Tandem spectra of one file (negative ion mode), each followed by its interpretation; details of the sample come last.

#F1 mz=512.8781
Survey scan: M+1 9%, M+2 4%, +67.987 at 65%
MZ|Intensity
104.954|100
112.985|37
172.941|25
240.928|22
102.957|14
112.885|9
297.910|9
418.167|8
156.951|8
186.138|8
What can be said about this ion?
Reads as inorganic or metal-containing ion. Estimated probability 0.80. RT 14.3 min. Collision energy 30.

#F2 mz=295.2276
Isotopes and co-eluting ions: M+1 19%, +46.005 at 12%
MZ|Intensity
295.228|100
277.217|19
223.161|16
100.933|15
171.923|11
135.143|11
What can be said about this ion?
The ion is C18H31O3-. RT 14.3 min. Collision energy 30.

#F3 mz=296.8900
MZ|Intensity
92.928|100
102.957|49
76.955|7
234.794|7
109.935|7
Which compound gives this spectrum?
Reads as inorganic or metal-containing ion. Estimated probability 0.65. The spectrum may be mixed. RT 14.3 min. Collision energy 30.

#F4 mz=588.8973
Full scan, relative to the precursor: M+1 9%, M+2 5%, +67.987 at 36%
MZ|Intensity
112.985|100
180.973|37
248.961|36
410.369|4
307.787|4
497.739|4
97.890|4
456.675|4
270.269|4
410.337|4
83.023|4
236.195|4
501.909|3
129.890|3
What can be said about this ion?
Reads as inorganic or metal-containing ion. Estimated probability 0.80. RT 14.3 min. Collision energy 30.

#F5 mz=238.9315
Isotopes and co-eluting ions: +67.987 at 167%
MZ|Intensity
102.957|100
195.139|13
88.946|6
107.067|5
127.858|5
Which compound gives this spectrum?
Reads as inorganic or metal-containing ion. Estimated probability 0.65. RT 14.3 min. Collision energy 30.

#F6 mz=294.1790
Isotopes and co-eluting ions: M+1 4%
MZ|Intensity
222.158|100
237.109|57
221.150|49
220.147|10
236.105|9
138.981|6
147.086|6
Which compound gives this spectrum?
The ion is C17H25O4-. What was isolated is the M+1 isotope of that ion. RT 14.3 min. Collision energy 30.

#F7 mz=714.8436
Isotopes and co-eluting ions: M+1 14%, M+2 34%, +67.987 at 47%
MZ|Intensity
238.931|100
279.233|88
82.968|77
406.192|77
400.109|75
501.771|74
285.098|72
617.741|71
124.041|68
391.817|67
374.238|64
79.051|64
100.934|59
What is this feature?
Reads as salt cluster ion (C10H10O20ClNa10-). A better scan would help confirm this. Estimated probability 0.76. RT 14.3 min. Collision energy 30.

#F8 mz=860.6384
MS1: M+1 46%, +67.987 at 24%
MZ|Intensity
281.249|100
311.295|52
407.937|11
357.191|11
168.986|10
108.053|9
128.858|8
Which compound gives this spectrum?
Probably PC 38:1, C46H90NO8P, as [M+HCOO]-. Estimated probability 0.82. RT 14.3 min. Collision energy 30.
Annotated peaks: 357.191 = C18H29O7- | 311.295 = C20H39O2- | 281.249 = C18H33O2-

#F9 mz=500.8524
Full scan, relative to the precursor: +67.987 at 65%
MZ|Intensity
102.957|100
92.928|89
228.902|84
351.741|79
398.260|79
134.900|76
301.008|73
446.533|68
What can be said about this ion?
Reads as inorganic or metal-containing ion. Estimated probability 0.65. RT 14.3 min. Collision energy 30.

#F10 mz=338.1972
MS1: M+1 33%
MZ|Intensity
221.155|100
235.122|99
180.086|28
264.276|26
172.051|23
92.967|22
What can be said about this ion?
Tentative composition C18H28NO5-. A better scan would help confirm this. Estimated probability 0.72. RT 14.3 min. Collision energy 30.
Annotated peaks: 235.122 = C13H17NO3-• | 221.155 = C14H21O2-

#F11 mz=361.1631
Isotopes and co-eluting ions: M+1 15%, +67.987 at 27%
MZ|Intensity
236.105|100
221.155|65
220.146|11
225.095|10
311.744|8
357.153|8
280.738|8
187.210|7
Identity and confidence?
Tentatively CC(C)(C)C1=CC(O)(CCC(=O)O)C=C(C(C)(C)C)C1=O (C17H26O4, [M-H+HCOONa]-). Another ion of the same compound would help confirm this. Estimated probability 0.58. RT 14.3 min. Collision energy 30.
Annotated peaks: 236.105 = C13H16O4-• | 221.155 = C14H21O2- | 220.146 = C14H20O2-•

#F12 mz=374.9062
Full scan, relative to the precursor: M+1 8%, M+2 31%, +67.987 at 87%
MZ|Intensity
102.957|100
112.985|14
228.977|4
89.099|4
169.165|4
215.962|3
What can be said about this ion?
Reads as inorganic or metal-containing ion. Estimated probability 0.80. RT 14.3 min. Collision energy 30.

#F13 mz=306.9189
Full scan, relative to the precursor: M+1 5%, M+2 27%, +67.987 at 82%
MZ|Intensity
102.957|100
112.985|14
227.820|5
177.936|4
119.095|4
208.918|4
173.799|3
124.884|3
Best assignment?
Reads as inorganic or metal-containing ion. Estimated probability 0.65. RT 14.3 min. Collision energy 30.

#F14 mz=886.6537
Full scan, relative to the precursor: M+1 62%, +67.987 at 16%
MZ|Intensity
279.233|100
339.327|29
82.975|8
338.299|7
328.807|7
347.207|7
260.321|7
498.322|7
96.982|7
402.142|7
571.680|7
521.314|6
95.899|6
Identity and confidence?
Probably PC 40:2, C48H92NO8P, as [M+HCOO]-. Estimated probability 0.78. RT 14.3 min. Collision energy 30.
Annotated peaks: 498.322 = C23H49NO8P- | 347.207 = C17H31O7- | 339.327 = C22H43O2- | 279.233 = C18H31O2-

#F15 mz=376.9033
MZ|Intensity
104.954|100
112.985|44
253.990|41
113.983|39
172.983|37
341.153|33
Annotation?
Reads as inorganic or metal-containing ion. Estimated probability 0.65. The spectrum may be mixed. RT 14.3 min. Collision energy 30.

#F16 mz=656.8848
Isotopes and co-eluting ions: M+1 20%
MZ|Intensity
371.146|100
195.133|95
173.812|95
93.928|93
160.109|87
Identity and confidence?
Reads as inorganic or metal-containing ion. A better scan would help confirm this. Estimated probability 0.78. RT 14.3 min. Collision energy 30.

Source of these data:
Organism or sample type: Helicoverpa armigera
Mass spectrometer: Thermo Fusion Tribrid Orbitrap
Study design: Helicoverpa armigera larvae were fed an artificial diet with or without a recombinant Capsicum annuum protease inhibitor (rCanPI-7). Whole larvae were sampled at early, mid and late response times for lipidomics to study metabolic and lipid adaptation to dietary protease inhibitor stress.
Time: mid response (12-24 h)
Medium: artificial diet
Treatment: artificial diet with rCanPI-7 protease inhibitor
Material: whole larvae
Method: negative mode
Study: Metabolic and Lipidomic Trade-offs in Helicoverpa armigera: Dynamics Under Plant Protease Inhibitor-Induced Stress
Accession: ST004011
